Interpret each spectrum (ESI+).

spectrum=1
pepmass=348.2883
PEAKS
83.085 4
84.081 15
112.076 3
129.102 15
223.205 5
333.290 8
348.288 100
Low-mass fragments fit 112.076 C6H10NO+, 84.081 C5H10N+, 83.085 C6H11+. Possible markers: 84.081 (lysine or pipecolate immonium). No formula scored well. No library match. Observed at 899 s.

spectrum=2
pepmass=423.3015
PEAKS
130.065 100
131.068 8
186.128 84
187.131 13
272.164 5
Ranked ion formulas (unconfirmed): C27H39N2O2+ (score 0.70, explains 77%). If right, neutral C27H38N2O2, [M+H]+. If C27H39N2O2+: peaks explained: 272.164 C17H22NO2+, 186.128 C13H16N+, 130.065 C9H8N+. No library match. Observed at 908 s.

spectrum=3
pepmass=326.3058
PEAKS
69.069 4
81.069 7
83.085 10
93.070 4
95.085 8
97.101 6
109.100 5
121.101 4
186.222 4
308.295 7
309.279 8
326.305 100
Tentatively the lipid NAE 18:1 (C20H39NO2, [M+H]+). Confidence 0.51. Observed at 910 s.
Annotated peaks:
m/z 69.069 C5H9+
m/z 81.069 C6H9+
m/z 83.085 C6H11+
m/z 93.070 C7H9+
m/z 95.085 C7H11+
m/z 97.101 C7H13+
m/z 109.100 C8H13+
m/z 121.101 C9H13+
m/z 308.295 C20H38NO+
m/z 309.279 C20H37O2+
m/z 326.305 precursor

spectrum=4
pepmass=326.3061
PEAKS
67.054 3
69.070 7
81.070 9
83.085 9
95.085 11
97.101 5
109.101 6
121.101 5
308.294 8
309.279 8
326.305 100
Tentatively the lipid NAE 18:1 (C20H39NO2, [M+H]+). Confidence 0.50. Observed at 912 s.
Annotated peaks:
m/z 67.054 C5H7+
m/z 69.070 C5H9+
m/z 81.070 C6H9+
m/z 83.085 C6H11+
m/z 95.085 C7H11+
m/z 97.101 C7H13+
m/z 109.101 C8H13+
m/z 121.101 C9H13+
m/z 308.294 C20H38NO+
m/z 309.279 C20H37O2+
m/z 326.305 precursor

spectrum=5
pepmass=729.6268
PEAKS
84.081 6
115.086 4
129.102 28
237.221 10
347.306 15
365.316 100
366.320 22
Ion C44H81N4O4+, likely [2M+H]+ of C22H40N2O2; structure open. Likely class: Carboxylic acids and derivatives. This ion alone may not settle the call. Confidence 0.77. Observed at 943 s.
Annotated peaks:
m/z 84.081 C5H10N+
m/z 115.086 C5H11N2O+
m/z 129.102 C6H13N2O+
m/z 237.221 C16H29O+
m/z 347.306 C22H39N2O+
m/z 365.316 C22H41N2O2+

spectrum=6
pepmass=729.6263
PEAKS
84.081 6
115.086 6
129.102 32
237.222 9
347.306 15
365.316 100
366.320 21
Ion C44H81N4O4+, likely [2M+H]+ of C22H40N2O2; structure open. This ion alone may not settle the call. Confidence 0.74. Observed at 946 s.
Annotated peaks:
m/z 84.081 C5H10N+
m/z 115.086 C5H11N2O+
m/z 129.102 C6H13N2O+
m/z 237.222 C16H29O+
m/z 347.306 C22H39N2O+
m/z 365.316 C22H41N2O2+

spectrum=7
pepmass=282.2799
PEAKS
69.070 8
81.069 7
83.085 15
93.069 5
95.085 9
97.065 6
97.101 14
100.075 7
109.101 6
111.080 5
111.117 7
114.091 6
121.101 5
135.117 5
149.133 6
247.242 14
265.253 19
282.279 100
Tentatively the lipid FA 18:1 amide (C18H35NO, [M+H]+). Confidence 0.51. Observed at 949 s.
Annotated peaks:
m/z 69.070 C5H9+
m/z 81.069 C6H9+
m/z 83.085 C6H11+
m/z 93.069 C7H9+
m/z 95.085 C7H11+
m/z 97.065 C6H9O+
m/z 97.101 C7H13+
m/z 100.075 C5H10NO+
m/z 109.101 C8H13+
m/z 111.080 C7H11O+
m/z 111.117 C8H15+
m/z 114.091 C6H12NO+
m/z 121.101 C9H13+
m/z 135.117 C10H15+
m/z 149.133 C11H17+
m/z 247.242 C18H31+
m/z 265.253 C18H33O+
m/z 282.279 precursor

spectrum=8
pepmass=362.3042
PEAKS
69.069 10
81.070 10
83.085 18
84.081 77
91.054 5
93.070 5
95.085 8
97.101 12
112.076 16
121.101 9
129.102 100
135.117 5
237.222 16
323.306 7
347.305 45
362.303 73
Low-mass fragments fit 121.101 C9H13+, 112.076 C6H10NO+, 97.101 C7H13+, 95.085 C7H11+, 93.070 C7H9+, 84.081 C5H10N+, 83.085 C6H11+, 81.070 C6H9+, 69.069 C5H9+. Possible markers: 84.081 (lysine or pipecolate immonium). No formula scored well. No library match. Observed at 950 s.

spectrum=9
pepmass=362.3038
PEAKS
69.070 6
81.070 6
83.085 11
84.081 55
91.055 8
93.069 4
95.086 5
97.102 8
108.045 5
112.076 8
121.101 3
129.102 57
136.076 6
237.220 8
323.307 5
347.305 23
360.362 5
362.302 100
Low-mass fragments fit 136.076 C8H10NO+, 129.102 C6H13N2O+, 121.101 C9H13+, 112.076 C6H10NO+, 108.045 C6H6NO+, 95.086 C7H11+, 93.069 C7H9+, 91.055 C7H7+, 84.081 C5H10N+, 83.085 C6H11+, 81.070 C6H9+, 69.070 C5H9+. Possible markers: 84.081 (lysine or pipecolate immonium). No formula scored well. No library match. Observed at 952 s.

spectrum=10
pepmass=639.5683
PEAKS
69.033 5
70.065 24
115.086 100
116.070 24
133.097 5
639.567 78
Ion C38H75N2O5+, likely [M+H]+ of C38H74N2O5; structure open. Likely class: Carboxylic acids and derivatives. Confidence 0.99. Observed at 958 s.
Possible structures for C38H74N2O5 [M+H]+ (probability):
CCCCCCCCCCCCCCCCC(=O)OC(CCCCCCCCCCCCC)CC(=O)NC(CCCN)C(=O)O (in silico), p=8%
CCCCCCCCCCCCCCCCC(=O)OC(CCCCCCCC)CCCCCCC(=O)NC(CCCN)C(=O)O, p=3%
CC(C)CCCCCCCCCCCCCC(=O)OC(CCCCCCCCCCC(C)C)CC(=O)NC(CCCN)C(=O)O (in silico), p=3%
something else, p=86%
Annotated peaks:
m/z 69.033 C4H5O+
m/z 70.065 C4H8N+
m/z 115.086 C5H11N2O+
m/z 116.070 C5H10NO2+
m/z 133.097 C5H13N2O2+
m/z 639.567 precursor

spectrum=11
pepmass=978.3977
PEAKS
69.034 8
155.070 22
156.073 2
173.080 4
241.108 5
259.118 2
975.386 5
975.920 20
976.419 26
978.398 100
Low-mass fragments fit 155.070 C8H11O3+, 69.034 C4H5O+. No formula scored well. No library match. Observed at 958 s.

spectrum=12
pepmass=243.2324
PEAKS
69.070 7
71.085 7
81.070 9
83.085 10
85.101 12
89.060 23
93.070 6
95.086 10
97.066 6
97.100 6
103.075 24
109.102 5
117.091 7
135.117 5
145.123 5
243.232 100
Tentatively the lipid FA 15:0 (C15H30O2, [M+H]+). Confidence 0.64. Observed at 960 s.
Annotated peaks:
m/z 69.070 C5H9+
m/z 71.085 C5H11+
m/z 81.070 C6H9+
m/z 83.085 C6H11+
m/z 85.101 C6H13+
m/z 93.070 C7H9+
m/z 95.086 C7H11+
m/z 97.066 C6H9O+
m/z 97.100 C7H13+
m/z 103.075 C5H11O2+
m/z 109.102 C8H13+
m/z 117.091 C6H13O2+
m/z 145.123 C8H17O2+
m/z 243.232 precursor

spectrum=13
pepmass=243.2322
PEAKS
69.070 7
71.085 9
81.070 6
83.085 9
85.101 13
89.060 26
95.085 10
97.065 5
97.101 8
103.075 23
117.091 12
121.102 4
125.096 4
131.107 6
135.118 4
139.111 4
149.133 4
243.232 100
Tentatively the lipid FA 15:0 (C15H30O2, [M+H]+). Confidence 0.65. Observed at 963 s.
Annotated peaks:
m/z 69.070 C5H9+
m/z 71.085 C5H11+
m/z 81.070 C6H9+
m/z 83.085 C6H11+
m/z 85.101 C6H13+
m/z 95.085 C7H11+
m/z 97.065 C6H9O+
m/z 97.101 C7H13+
m/z 103.075 C5H11O2+
m/z 117.091 C6H13O2+
m/z 121.102 C9H13+
m/z 125.096 C8H13O+
m/z 131.107 C7H15O2+
m/z 243.232 precursor

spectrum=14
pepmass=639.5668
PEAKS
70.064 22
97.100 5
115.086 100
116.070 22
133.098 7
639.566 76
Ion C38H75N2O5+, likely [M+H]+ of C38H74N2O5; structure open. Likely class: Carboxylic acids and derivatives. Confidence 0.99. Observed at 970 s.
Possible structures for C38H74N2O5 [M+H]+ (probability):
CCCCCCCCCCCCCCCCC(=O)OC(CCCCCCCCCCCCC)CC(=O)NC(CCCN)C(=O)O (in silico), p=8%
CCCCCCCCCCCCCCCCC(=O)OC(CCCCCCCC)CCCCCCC(=O)NC(CCCN)C(=O)O, p=3%
CC(C)CCCCCCCCCCCCCC(=O)OC(CCCCCCCCCCC(C)C)CC(=O)NC(CCCN)C(=O)O (in silico), p=3%
something else, p=86%
Annotated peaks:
m/z 70.064 C4H8N+
m/z 115.086 C5H11N2O+
m/z 116.070 C5H10NO2+
m/z 133.098 C5H13N2O2+
m/z 639.566 precursor

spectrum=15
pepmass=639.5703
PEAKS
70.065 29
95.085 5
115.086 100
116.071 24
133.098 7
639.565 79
Ion C38H75N2O5+, likely [M+H]+ of C38H74N2O5; structure open. Likely class: Carboxylic acids and derivatives. Confidence 0.99. Observed at 973 s.
Possible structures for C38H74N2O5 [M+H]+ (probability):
CCCCCCCCCCCCCCCCC(=O)OC(CCCCCCCCCCCCC)CC(=O)NC(CCCN)C(=O)O (in silico), p=8%
CCCCCCCCCCCCCCCCC(=O)OC(CCCCCCCC)CCCCCCC(=O)NC(CCCN)C(=O)O, p=3%
CC(C)CCCCCCCCCCCCCC(=O)OC(CCCCCCCCCCC(C)C)CC(=O)NC(CCCN)C(=O)O (in silico), p=3%
something else, p=86%
Annotated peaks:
m/z 70.065 C4H8N+
m/z 95.085 C7H11+
m/z 115.086 C5H11N2O+
m/z 116.071 C5H10NO2+
m/z 133.098 C5H13N2O2+
m/z 639.565 precursor

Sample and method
Sample origin: Vibrio coralliilyticus
Instrument: impact II
Extract: dried (lyophilized) material
Material: bacterial culture from coral isolate
Keywords: microbeMAAST, Burkholderia, Virbrio
